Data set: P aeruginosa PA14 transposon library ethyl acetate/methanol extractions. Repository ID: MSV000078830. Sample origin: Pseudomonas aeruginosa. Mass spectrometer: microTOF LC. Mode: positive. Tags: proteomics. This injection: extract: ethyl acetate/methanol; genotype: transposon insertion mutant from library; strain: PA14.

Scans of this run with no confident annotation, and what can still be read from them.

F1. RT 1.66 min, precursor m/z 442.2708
[[369.0794,7] / [351.2026,7] <C17H27N4O4+> / [288.1004,8] / [244.1294,22] <C10H18N3O4+> / [230.1148,100] / [229.1532,7] <C11H21N2O3+> / [227.1012,8] / [220.1068,7] <C11H14N3O2+> / [215.1394,7] <C10H19N2O3+> / [214.0869,12] <C13H12NO2+> / [213.0875,26] <C9H13N2O4+> / [185.1694,10] / [173.1295,9] <C8H17N2O2+> / [167.0742,8]]
Identity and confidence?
Ion C20H36N5O6+, likely [M+H]+ of C20H35N5O6; structure open. Confidence 0.81.
Ranked candidates for C20H35N5O6 [M+H]+: CCC(C)C(N)C(=O)NC(C(=O)N1CCCC1C(=O)NC(CC(N)=O)C(=O)O)C(C)C (in silico): 0.06; CC(C)CC(N)C(=O)NC(C(=O)N1CCCC1C(=O)NC(CC(N)=O)C(=O)O)C(C)C (in silico): 0.04; something else: 0.90

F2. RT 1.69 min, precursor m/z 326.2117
[[283.0167,6] / [282.0525,8] / [214.1314,19] / [213.1235,100] <C10H17N2O3+> / [191.0274,8] / [190.0332,8] / [183.1465,11] / [154.0731,12] / [146.0164,8] / [139.0841,7] / [120.0449,13] <C7H6NO+> / [116.0720,16] <C5H10NO2+> / [84.0467,8] / [70.0628,16]]
Annotation?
Tentative composition C16H28N3O4+. A better scan would help confirm this. Confidence 0.72.
Ranked candidates for C16H27N3O4 [M+H]+: Ile-Pro-Pro, CCC(C)C(N)C(=O)N1CCCC1C(=O)N1CCCC1C(=O)O: 0.19; Leu-Pro-Pro, CC(C)CC(N)C(=O)N1CCCC1C(=O)N1CCCC1C(=O)O: 0.18; Pro-Ile-Pro, CCC(C)C(NC(=O)C1CCCN1)C(=O)N1CCCC1C(=O)O: 0.03; something else: 0.60

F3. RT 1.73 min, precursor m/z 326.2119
[[227.0450,5] / [214.1301,13] / [213.1253,100] / [166.0706,4] / [120.0768,7] <C3H10N3O2+> / [116.0726,18] / [98.0612,10] <C5H8NO+> / [86.0997,5] / [70.0652,10] <C4H8N+>]
Identity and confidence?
Tentative composition C16H28N3O4+. A better scan would help confirm this. Confidence 0.78.
Ranked candidates for C16H27N3O4 [M+H]+: Ile-Pro-Pro, CCC(C)C(N)C(=O)N1CCCC1C(=O)N1CCCC1C(=O)O: 0.22; Leu-Pro-Pro, CC(C)CC(N)C(=O)N1CCCC1C(=O)N1CCCC1C(=O)O: 0.21; Pro-Ile-Pro, CCC(C)C(NC(=O)C1CCCN1)C(=O)N1CCCC1C(=O)O: 0.03; something else: 0.54

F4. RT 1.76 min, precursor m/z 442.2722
[[244.1302,21] <C10H18N3O4+> / [233.0691,5] / [231.1171,10] / [230.1145,100] <C9H16N3O4+> / [213.0877,19] <C9H13N2O4+> / [212.1065,5] <C14H14NO+> / [185.1636,15] <C10H21N2O+> / [173.1293,9] <C8H17N2O2+> / [169.1386,4] / [147.0754,4] <C5H11N2O3+> / [86.0977,20] <C5H12N+> / [70.0669,12] <C4H8N+>]
Which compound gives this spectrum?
Ion C20H36N5O6+, likely [M+H]+ of C20H35N5O6; structure open. Confidence 0.84.
Ranked candidates for C20H35N5O6 [M+H]+: CCC(C)C(N)C(=O)NC(C(=O)N1CCCC1C(=O)NC(CC(N)=O)C(=O)O)C(C)C (in silico): 0.06; CC(C)CC(N)C(=O)NC(C(=O)N1CCCC1C(=O)NC(CC(N)=O)C(=O)O)C(C)C (in silico): 0.04; something else: 0.90

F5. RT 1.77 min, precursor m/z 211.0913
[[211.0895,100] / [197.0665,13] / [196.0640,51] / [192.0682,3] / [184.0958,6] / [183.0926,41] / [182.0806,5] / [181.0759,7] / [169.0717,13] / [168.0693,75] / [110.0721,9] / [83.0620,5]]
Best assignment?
Tentative composition C10H15N2OS+. This ion alone may not settle the call. Some main peaks are unassigned, so the spectrum may be mixed.

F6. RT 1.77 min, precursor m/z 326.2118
[[235.1159,7] / [214.1301,12] / [213.1247,100] <C10H17N2O3+> / [212.1515,6] / [197.1274,8] <C10H17N2O2+> / [190.0289,16] / [183.1391,7] <C11H19O2+> / [172.0373,11] <C10H6NO2+> / [146.0317,13] / [126.0614,7] / [118.0767,7] / [116.0775,8] / [110.0721,9] <C5H8N3+> / [70.0708,13]]
Identity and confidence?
Ion C16H28N3O4+, likely [M+H]+ of C16H27N3O4; structure open. A better scan would help confirm this. Confidence 0.73.
Ranked candidates for C16H27N3O4 [M+H]+: Ile-Pro-Pro, CCC(C)C(N)C(=O)N1CCCC1C(=O)N1CCCC1C(=O)O: 0.24; Leu-Pro-Pro, CC(C)CC(N)C(=O)N1CCCC1C(=O)N1CCCC1C(=O)O: 0.22; something else: 0.54

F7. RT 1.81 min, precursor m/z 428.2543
[[314.1710,11] <C14H24N3O5+> / [245.1299,16] / [244.1322,100] / [233.0681,12] / [227.0994,9] <C5H15N4O6+> / [199.1013,7] <C4H15N4O5+> / [181.0944,8] / [157.1477,9] / [148.0801,8] / [147.0777,33] <C5H11N2O3+> / [130.0500,8] <C5H8NO3+> / [110.0747,8] / [84.0759,9] / [70.0705,8]]
Which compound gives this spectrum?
Ion C19H34N5O6+, likely [M+H]+ of C19H33N5O6; structure open. A better scan would help confirm this. Confidence 0.86.
Ranked candidates for C19H33N5O6 [M+H]+: CCC(C)C(NC(=O)C(C)N)C(=O)N1CCCC1C(=O)NC(CCC(N)=O)C(=O)O (in silico): 0.11; CC(C)CC(NC(=O)C(C)N)C(=O)N1CCCC1C(=O)NC(CCC(N)=O)C(=O)O (in silico): 0.07; something else: 0.82

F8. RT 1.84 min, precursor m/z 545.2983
[[331.1584,29] / [316.1879,9] / [298.1777,10] / [296.1259,8] / [287.1432,8] / [231.1224,9] / [230.1128,83] <C9H16N3O4+> / [216.1424,20] / [215.1404,100] / [212.1011,8] / [199.1057,14] / [195.0782,19] / [171.1130,9] <C8H15N2O2+> / [167.0745,9]]
Best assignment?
Ion C23H41N6O9+, likely [M+H]+ of C23H40N6O9; structure open. A better scan would help confirm this. Confidence 0.87.

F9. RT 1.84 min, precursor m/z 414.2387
[[404.7150,7] / [245.1340,10] / [244.1308,100] / [227.0977,10] <C5H15N4O6+> / [214.1278,6] / [213.1241,15] <C10H17N2O3+> / [147.0761,39] <C5H11N2O3+> / [143.1181,15] <C7H15N2O+> / [130.0541,6] / [116.0754,10] / [115.0901,7] / [86.0964,8] <C5H12N+> / [70.0682,6]]
What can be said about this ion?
Tentative composition C18H32N5O6+. A better scan would help confirm this. Confidence 0.68.

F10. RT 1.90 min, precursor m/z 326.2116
[[229.1437,10] <C12H21O4+> / [220.0976,12] / [213.1246,100] <C10H17N2O3+> / [208.1140,10] <C15H14N+> / [204.1013,11] / [192.0242,10] / [190.0244,11] / [185.1705,10] / [183.1465,21] / [156.0733,10] / [116.0653,14] / [86.0970,15] <C5H12N+> / [84.0817,10] <C5H10N+> / [70.0681,20]]
Which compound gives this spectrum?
Ion C16H28N3O4+, likely [M+H]+ of C16H27N3O4; structure open. A better scan would help confirm this. Confidence 0.75.
Ranked candidates for C16H27N3O4 [M+H]+: Ile-Pro-Pro, CCC(C)C(N)C(=O)N1CCCC1C(=O)N1CCCC1C(=O)O: 0.24; Leu-Pro-Pro, CC(C)CC(N)C(=O)N1CCCC1C(=O)N1CCCC1C(=O)O: 0.23; something else: 0.53

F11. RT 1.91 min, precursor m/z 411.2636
[[244.1321,18] / [227.1056,5] / [214.1283,13] / [213.1235,100] <C10H17N2O3+> / [171.1493,15] <C9H19N2O+> / [170.0867,4] / [147.0765,12] <C5H11N2O3+> / [137.0844,6] / [136.0775,4] <C8H10NO+> / [117.0746,6] / [116.0767,7] / [72.0779,7] / [70.0639,11] <C4H8N+>]
Best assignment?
Tentatively CC(C)C(N)C(=O)NC(C(=O)N1CCCC1C(=O)N1CCCC1C(=O)O)C(C)C or a related isomer (C20H34N4O5, [M+H]+). A better scan would help confirm this. Confidence 0.60.
Ranked candidates for C20H34N4O5 [M+H]+: CC(C)C(N)C(=O)NC(C(=O)N1CCCC1C(=O)N1CCCC1C(=O)O)C(C)C: 0.60; something else: 0.40

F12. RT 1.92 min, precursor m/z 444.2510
[[283.0918,9] <C12H15N2O6+> / [266.1511,13] / [245.1322,36] / [244.1319,100] / [231.1007,18] <C14H15O3+> / [230.1156,32] / [229.1529,10] <C11H21N2O3+> / [227.1050,18] / [213.0990,15] / [185.1705,12] / [173.1284,29] <C8H17N2O2+> / [148.0767,14] / [147.0762,33] <C5H11N2O3+> / [130.0573,11]]
Identity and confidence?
Ion C19H34N5O7+, likely [M+H]+ of C19H33N5O7; structure open. A better scan would help confirm this. Confidence 0.82.
Ranked candidates for C19H33N5O7 [M+H]+: CC(C)C(NC(=O)C(N)C(C)O)C(=O)N1CCCC1C(=O)NC(CCC(N)=O)C(=O)O (in silico): 0.06; CCC(C)C(NC(=O)C(N)CO)C(=O)N1CCCC1C(=O)NC(CCC(N)=O)C(=O)O (in silico): 0.04; something else: 0.90

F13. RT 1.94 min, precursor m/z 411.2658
[[214.1297,9] / [213.1240,100] <C10H17N2O3+> / [172.1542,4] / [171.1503,15] <C9H19N2O+> / [116.0718,16] <C5H10NO2+> / [70.0657,8] <C4H8N+>]
Identity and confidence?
Likely CC(C)C(N)C(=O)NC(C(=O)N1CCCC1C(=O)N1CCCC1C(=O)O)C(C)C or a close isomer (C20H34N4O5, [M+H]+). Likely class: Polypeptides. Confidence 0.76.
Ranked candidates for C20H34N4O5 [M+H]+: CC(C)C(N)C(=O)NC(C(=O)N1CCCC1C(=O)N1CCCC1C(=O)O)C(C)C: 0.76; something else: 0.24

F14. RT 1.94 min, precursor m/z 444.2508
[[388.1027,8] / [280.0965,7] / [263.1022,9] / [245.1263,15] <C9H17N4O4+> / [244.1310,100] / [231.1018,22] <C14H15O3+> / [227.1163,11] / [214.0868,19] <C13H12NO2+> / [213.1154,11] / [203.1052,9] / [185.1615,8] / [173.1319,26] <C13H17+> / [147.0800,19] <C10H11O+> / [116.0697,10] <C5H10NO2+>]
Which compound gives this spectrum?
Ion C19H34N5O7+, likely [M+H]+ of C19H33N5O7; structure open. A better scan would help confirm this. Confidence 0.84.
Ranked candidates for C19H33N5O7 [M+H]+: CC(C)C(NC(=O)C(N)C(C)O)C(=O)N1CCCC1C(=O)NC(CCC(N)=O)C(=O)O (in silico): 0.06; CCC(C)C(NC(=O)C(N)CO)C(=O)N1CCCC1C(=O)NC(CCC(N)=O)C(=O)O (in silico): 0.04; something else: 0.90

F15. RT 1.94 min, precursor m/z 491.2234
[[341.1779,39] / [263.0662,16] / [245.1234,24] / [244.1312,55] / [230.1586,30] / [229.1570,100] / [217.1345,32] / [182.0452,41] <C8H8NO4+> / [171.0705,28] / [164.0359,16] / [147.0758,16] <C5H11N2O3+> / [136.0459,13] / [120.0837,19] <C5H14NS+> / [102.0585,16]]
Identity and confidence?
Ion C20H35N4O8S+, likely [M+H]+ of C20H34N4O8S; structure open. A better scan would help confirm this. Confidence 0.92.

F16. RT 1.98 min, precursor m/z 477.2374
[[378.1295,18] <C14H24N3O7S+> / [249.0921,29] / [245.1006,14] / [237.1158,19] / [230.1594,15] / [229.1568,100] / [217.1148,14] / [215.1420,14] <C15H19O+> / [214.0529,35] <C9H12NO3S+> / [158.1087,16] / [157.0975,18] <C7H13N2O2+> / [151.0621,29] <C6H7N4O+> / [150.0565,18] / [74.0607,17] <C3H8NO+>]
What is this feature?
Ion C20H37N4O7S+, likely [M+H]+ of C20H36N4O7S; structure open. A better scan would help confirm this. Confidence 0.80.
Ranked candidates for C20H36N4O7S [M+H]+: CCC(C)C(NC(=O)C1CCCN1C(=O)C(CCS(C)=O)NC(=O)C(N)C(C)O)C(=O)O (in silico): 0.07; CC(C)CC(NC(=O)C1CCCN1C(=O)C(CCS(C)=O)NC(=O)C(N)C(C)O)C(=O)O (in silico): 0.03; something else: 0.90

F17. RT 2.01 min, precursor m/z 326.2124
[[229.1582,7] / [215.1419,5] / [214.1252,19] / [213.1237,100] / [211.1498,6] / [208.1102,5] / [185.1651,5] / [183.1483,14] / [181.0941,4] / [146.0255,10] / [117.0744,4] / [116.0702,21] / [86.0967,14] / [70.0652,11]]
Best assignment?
Tentative composition C21H28NO2+. A better scan would help confirm this. Some main peaks are unassigned, so the spectrum may be mixed.

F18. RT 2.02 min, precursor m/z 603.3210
[[603.3195,7] <C29H43N6O8+ precursor> / [407.1969,26] / [361.1941,7] / [360.1939,15] / [354.1516,7] <C17H24NO7+> / [261.1287,8] / [245.1350,20] / [244.1302,100] / [229.1552,8] <C11H21N2O3+> / [227.1055,10] / [197.1315,17] <C15H17+> / [169.1347,21] <C9H17N2O+> / [147.0751,17] / [136.0751,6] <C8H10NO+>]
Annotation?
Likely CC(C)C(N)C(=O)N1CCCC1C(=O)NC(Cc1ccc(O)cc1)C(=O)N1CCCC1C(=O)NC(CCC(N)=O)C(=O)O or a close isomer (C29H42N6O8, [M+H]+). Likely class: Polypeptides. Confidence 0.73.
Ranked candidates for C29H42N6O8 [M+H]+: CC(C)C(N)C(=O)N1CCCC1C(=O)NC(Cc1ccc(O)cc1)C(=O)N1CCCC1C(=O)NC(CCC(N)=O)C(=O)O: 0.73; something else: 0.27

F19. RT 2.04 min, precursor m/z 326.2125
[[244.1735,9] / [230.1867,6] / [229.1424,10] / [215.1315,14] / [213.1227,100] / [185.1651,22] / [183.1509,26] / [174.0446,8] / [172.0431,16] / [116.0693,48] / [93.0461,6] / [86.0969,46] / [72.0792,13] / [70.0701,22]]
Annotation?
Tentative composition C21H28NO2+. A better scan would help confirm this. Some main peaks are unassigned, so the spectrum may be mixed.

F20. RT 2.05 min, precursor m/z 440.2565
[[327.1637,28] <C14H23N4O5+> / [310.1375,18] <C14H20N3O5+> / [258.0913,15] / [229.1543,50] <C11H21N2O3+> / [214.0962,16] <C12H12N3O+> / [212.1034,100] <C9H14N3O3+> / [211.1458,39] / [196.0652,16] / [195.0747,18] / [184.1062,30] <C8H14N3O2+> / [183.1487,31] <C10H19N2O+> / [168.0890,27] <C6H10N5O+> / [120.0797,17] <C8H10N+> / [86.0982,31] <C5H12N+>]
What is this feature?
Ion C20H34N5O6+, likely [M+H]+ of C20H33N5O6; structure open. A better scan would help confirm this. Confidence 0.81.

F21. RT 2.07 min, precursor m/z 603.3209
[[407.1987,6] <C24H27N2O4+> / [360.1923,5] / [261.1240,10] <C14H17N2O3+> / [245.1270,8] / [244.1314,100] / [233.1295,11] <C13H17N2O2+> / [197.1291,21] <C10H17N2O2+> / [169.1353,10] <C9H17N2O+> / [147.0780,13] <C5H11N2O3+> / [136.0786,7]]
What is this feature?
Likely CC(C)C(N)C(=O)N1CCCC1C(=O)NC(Cc1ccc(O)cc1)C(=O)N1CCCC1C(=O)NC(CCC(N)=O)C(=O)O or a close isomer (C29H42N6O8, [M+H]+). Likely class: Polypeptides. Confidence 0.77.
Ranked candidates for C29H42N6O8 [M+H]+: CC(C)C(N)C(=O)N1CCCC1C(=O)NC(Cc1ccc(O)cc1)C(=O)N1CCCC1C(=O)NC(CCC(N)=O)C(=O)O: 0.77; something else: 0.23

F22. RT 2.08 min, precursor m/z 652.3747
[[635.3508,6] / [634.3504,12] <C30H48N7O8+> / [436.2531,6] / [391.2262,6] / [339.2031,17] / [322.1836,6] / [321.1917,7] / [315.1721,12] / [314.1714,100] / [276.1711,9] <C15H22N3O2+> / [226.1171,7] / [217.1179,29] / [208.1110,16] <C15H14N+> / [181.0951,6]]
Identity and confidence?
Ion C30H50N7O9+, likely [M+H]+ of C30H49N7O9; structure open. A better scan would help confirm this. Confidence 0.77.
Ranked candidates for C30H49N7O9 [M+H]+: CC(C)CC(NC(=O)C1CCCN1C(=O)C(N)CCC(N)=O)C(=O)N1CCCC1C(=O)N1CCCC1C(=O)NC(C(=O)O)C(C)O (in silico): 0.11; something else: 0.89

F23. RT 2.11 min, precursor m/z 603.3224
[[504.2432,4] <C24H34N5O7+> / [407.1929,8] / [360.1920,4] / [261.1235,6] <C14H17N2O3+> / [245.1351,14] / [244.1298,100] <C10H18N3O4+> / [233.1298,7] / [227.1048,7] / [197.1289,28] <C10H17N2O2+> / [169.1356,12] / [147.0768,12] <C5H11N2O3+> / [136.0762,5] <C8H10NO+>]
Best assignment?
Likely CC(C)C(N)C(=O)N1CCCC1C(=O)NC(Cc1ccc(O)cc1)C(=O)N1CCCC1C(=O)NC(CCC(N)=O)C(=O)O or a close isomer (C29H42N6O8, [M+H]+). Confidence 0.78.
Ranked candidates for C29H42N6O8 [M+H]+: CC(C)C(N)C(=O)N1CCCC1C(=O)NC(Cc1ccc(O)cc1)C(=O)N1CCCC1C(=O)NC(CCC(N)=O)C(=O)O: 0.78; something else: 0.22

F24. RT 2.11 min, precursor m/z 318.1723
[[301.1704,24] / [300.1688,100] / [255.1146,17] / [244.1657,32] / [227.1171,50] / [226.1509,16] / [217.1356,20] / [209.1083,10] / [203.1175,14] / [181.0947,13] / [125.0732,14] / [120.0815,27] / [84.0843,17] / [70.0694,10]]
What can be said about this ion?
Tentative composition C18H24NO4+. A better scan would help confirm this. Some main peaks are unassigned, so the spectrum may be mixed.

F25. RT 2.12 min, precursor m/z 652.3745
[[635.3606,8] / [634.3551,12] <C30H48N7O8+> / [391.2380,7] <C20H31N4O4+> / [339.2049,20] / [322.1760,17] / [321.1924,9] / [315.1774,14] / [314.1717,100] / [276.1726,12] / [226.1191,8] <C10H16N3O3+> / [217.1175,21] / [209.0909,9] <C10H13N2O3+> / [208.1110,14] <C15H14N+> / [181.0974,7] <C9H13N2O2+>]
Best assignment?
Ion C30H50N7O9+, likely [M+H]+ of C30H49N7O9; structure open. Likely class: Polypeptides. Confidence 0.89.
Ranked candidates for C30H49N7O9 [M+H]+: CC(C)CC(NC(=O)C1CCCN1C(=O)C(N)CCC(N)=O)C(=O)N1CCCC1C(=O)N1CCCC1C(=O)NC(C(=O)O)C(C)O (in silico): 0.13; something else: 0.87

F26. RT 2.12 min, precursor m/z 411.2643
[[408.1843,10] / [364.1615,9] / [346.1684,11] / [312.1959,10] / [252.1058,11] / [221.1296,16] <C12H17N2O2+> / [214.1245,10] / [213.1239,100] <C10H17N2O3+> / [199.0834,9] <C7H11N4O3+> / [171.1499,20] <C9H19N2O+> / [161.0737,9] / [120.0799,10] <C8H10N+> / [116.0719,18] <C5H10NO2+> / [70.0308,9]]
What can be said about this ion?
Tentatively CC(C)C(N)C(=O)NC(C(=O)N1CCCC1C(=O)N1CCCC1C(=O)O)C(C)C or a related isomer (C20H34N4O5, [M+H]+). A better scan would help confirm this. Confidence 0.64.
Ranked candidates for C20H34N4O5 [M+H]+: CC(C)C(N)C(=O)NC(C(=O)N1CCCC1C(=O)N1CCCC1C(=O)O)C(C)C: 0.64; CC(C)C(N)C(=O)N1CCCC1C(=O)OC(=O)C1CCCN1C(=O)C(N)C(C)C: 0.06; something else: 0.30

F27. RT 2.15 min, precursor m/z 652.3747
[[635.3568,8] / [634.3538,7] <C30H48N7O8+> / [339.2051,21] / [322.1811,9] / [315.1756,9] / [314.1711,100] / [276.1672,15] <C10H22N5O4+> / [226.1191,12] <C10H16N3O3+> / [218.1258,8] <C7H16N5O3+> / [217.1239,11] <C14H17O2+> / [208.1096,22] / [207.1027,7] <C12H15O3+> / [181.0982,13] <C9H13N2O2+> / [180.1143,6] <C9H14N3O+>]
Best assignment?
Ion C30H50N7O9+, likely [M+H]+ of C30H49N7O9; structure open. A better scan would help confirm this. Confidence 0.81.
Ranked candidates for C30H49N7O9 [M+H]+: CC(C)CC(NC(=O)C1CCCN1C(=O)C(N)CCC(N)=O)C(=O)N1CCCC1C(=O)N1CCCC1C(=O)NC(C(=O)O)C(C)O (in silico): 0.11; something else: 0.89

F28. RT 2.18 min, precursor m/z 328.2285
[[230.1515,7] <C15H20NO+> / [229.1562,100] <C16H21O+> / [226.1186,5] / [217.1439,6] / [216.1444,11] / [215.1398,56] / [213.1277,9] <C15H17O+> / [183.1499,19] / [180.1141,6] / [169.1366,11] / [120.0798,7] <C8H10N+> / [98.0613,6] <C5H8NO+> / [71.0693,5] / [70.0657,19] <C4H8N+>]
Which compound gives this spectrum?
Tentative composition C21H30NO2+. The call may need more than this one scan. Confidence 0.68.
Ranked candidates for C21H29NO2 [M+H]+: 1-hydroxy-3-methyl-2-[(E)-undec-2-enyl]quinolin-4-one, CCCCCCCCC=CCc1c(C)c(=O)c2ccccc2n1O: 0.08; CCCCCCC=CCCCCc1cc(O)c2ccccc2[n+]1[O-] (in silico): 0.07; something else: 0.85

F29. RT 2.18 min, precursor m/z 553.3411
[[310.2093,5] / [245.1340,15] / [244.1303,100] / [227.1026,4] / [211.1450,21] <C11H19N2O2+> / [197.1285,4] <C10H17N2O2+> / [183.1520,9] / [147.0766,14] <C5H11N2O3+>]
Annotation?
Tentatively CC(C)CC(N)C(=O)N1CCCC1C(=O)NC(C(=O)N1CCCC1C(=O)NC(CCC(N)=O)C(=O)O)C(C)C or a related isomer (C26H44N6O7, [M+H]+). Confidence 0.53.
Ranked candidates for C26H44N6O7 [M+H]+: CC(C)CC(N)C(=O)N1CCCC1C(=O)NC(C(=O)N1CCCC1C(=O)NC(CCC(N)=O)C(=O)O)C(C)C: 0.53; CCC(C)C(N)C(=O)N1CCCC1C(=O)NC(C(=O)N1CCCC1C(=O)NC(CCC(N)=O)C(=O)O)C(C)C (in silico): 0.07; something else: 0.40
